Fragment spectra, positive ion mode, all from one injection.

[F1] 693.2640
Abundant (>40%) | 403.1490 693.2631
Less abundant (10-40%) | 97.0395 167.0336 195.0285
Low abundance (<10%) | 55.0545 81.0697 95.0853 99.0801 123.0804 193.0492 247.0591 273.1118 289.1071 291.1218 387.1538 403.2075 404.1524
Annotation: Ranked ion formulas (unconfirmed): C36H41N2O12+, score 0.25. Low-mass fragments fit 97.0395 C4H5N2O+, 95.0853 C7H11+, 81.0697 C6H9+, 55.0545 C4H7+. RT 4.1 min.

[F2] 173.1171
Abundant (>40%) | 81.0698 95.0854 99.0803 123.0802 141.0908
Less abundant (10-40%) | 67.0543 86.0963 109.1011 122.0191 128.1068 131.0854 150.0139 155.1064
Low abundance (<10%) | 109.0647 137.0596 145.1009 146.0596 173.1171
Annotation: Neutral losses: H2O to 155.1064, CH4O to 141.0908, CH2O2 + H2O to 109.1011. Low-mass fragments fit 155.1064 C9H15O2+, 141.0908 C8H13O2+, 128.1068 C7H14NO+, 109.1011 C8H13+, 99.0803 C6H11O+, 95.0854 C7H11+, 81.0698 C6H9+, 67.0543 C5H7+. RT 4.2 min.

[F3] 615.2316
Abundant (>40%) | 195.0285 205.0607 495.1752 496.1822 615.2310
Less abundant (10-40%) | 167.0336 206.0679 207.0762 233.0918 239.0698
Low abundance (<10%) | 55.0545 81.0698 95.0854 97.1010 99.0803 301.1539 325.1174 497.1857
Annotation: Ranked ion formulas (unconfirmed): C34H35N2O9+, score 0.14. Low-mass fragments fit 99.0803 C6H11O+, 97.1010 C7H13+, 95.0854 C7H11+, 81.0698 C6H9+, 55.0545 C4H7+. RT 4.2 min.

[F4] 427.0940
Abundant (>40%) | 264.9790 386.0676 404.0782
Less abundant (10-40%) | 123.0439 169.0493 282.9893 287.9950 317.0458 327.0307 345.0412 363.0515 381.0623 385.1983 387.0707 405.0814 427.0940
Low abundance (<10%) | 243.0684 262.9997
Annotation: Low-mass fragments fit 169.0493 C8H9O4+, 123.0439 C7H7O2+. RT 4.4 min.

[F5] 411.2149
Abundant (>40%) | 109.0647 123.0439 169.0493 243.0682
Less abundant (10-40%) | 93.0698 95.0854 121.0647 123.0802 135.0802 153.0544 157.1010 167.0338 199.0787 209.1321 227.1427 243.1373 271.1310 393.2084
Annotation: Tentative composition C25H31O5+. This ion alone may not settle the call. RT 4.4 min.
Assigned peaks: 93.0698 C7H9+; 95.0854 C7H11+; 109.0647 C7H9O+; 121.0647 C8H9O+; 123.0439 C7H7O2+; 123.0802 C8H11O+; 135.0802 C9H11O+; 153.0544 C8H9O3+; 157.1010 C12H13+; 167.0338 C8H7O4+; 169.0493 C8H9O4+; 209.1321 C16H17+; 227.1427 C16H19O+; 243.1373 C16H19O2+

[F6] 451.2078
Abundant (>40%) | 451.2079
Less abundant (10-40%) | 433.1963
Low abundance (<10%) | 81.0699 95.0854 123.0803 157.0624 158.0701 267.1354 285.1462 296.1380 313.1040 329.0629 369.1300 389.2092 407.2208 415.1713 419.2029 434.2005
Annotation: Tentative composition C25H32NaO6+. RT 4.4 min.

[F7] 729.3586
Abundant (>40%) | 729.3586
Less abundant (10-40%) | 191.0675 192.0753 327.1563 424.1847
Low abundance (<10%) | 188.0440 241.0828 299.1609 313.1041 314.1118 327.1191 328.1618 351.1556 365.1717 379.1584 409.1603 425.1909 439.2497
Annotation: Ranked ion formulas (unconfirmed): C39H57N2O7S2+, score 0.18. RT 4.4 min.

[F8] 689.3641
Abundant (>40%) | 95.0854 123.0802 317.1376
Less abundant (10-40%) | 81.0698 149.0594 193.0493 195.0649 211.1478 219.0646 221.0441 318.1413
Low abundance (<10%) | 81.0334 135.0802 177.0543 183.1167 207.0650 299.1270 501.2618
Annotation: Ranked ion formulas (unconfirmed): C36H53N2O11+, score 0.13; C39H54NaO9+, score 0.13. Low-mass fragments fit 135.0802 C9H11O+, 123.0802 C8H11O+, 95.0854 C7H11+, 81.0698 C6H9+, 81.0334 C5H5O+. RT 4.4 min.

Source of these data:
Sample origin: Alternaria
MS platform: Q Exactive
Sample: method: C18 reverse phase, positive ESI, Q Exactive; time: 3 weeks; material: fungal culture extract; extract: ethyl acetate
Data set: Chemical and Genetic Fungal Diversity
